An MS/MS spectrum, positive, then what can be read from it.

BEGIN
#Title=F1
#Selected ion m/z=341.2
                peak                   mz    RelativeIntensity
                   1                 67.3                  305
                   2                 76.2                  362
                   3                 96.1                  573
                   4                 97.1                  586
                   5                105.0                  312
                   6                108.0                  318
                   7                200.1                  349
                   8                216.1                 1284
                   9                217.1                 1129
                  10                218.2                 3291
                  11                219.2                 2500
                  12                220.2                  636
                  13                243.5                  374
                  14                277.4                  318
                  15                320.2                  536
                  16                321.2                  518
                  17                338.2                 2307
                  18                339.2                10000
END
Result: Best ion formula, uncertain: C16H25N2O6+. The call may need more than this one scan. Observed at 190 s.

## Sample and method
Mass spectrometer: maXis
Preparation in this study: Compounds in DMSO at 10 mM, pooled from plate wells, analysed by LC-MS/MS on a maXis qTOF.
This injection: source collection: NIH clinical collection plate; extract: DMSO; run type: standard; material: pooled drug library compounds in DMSO
Study: FDA(Selleckchemicals) NIHcollectionIandII
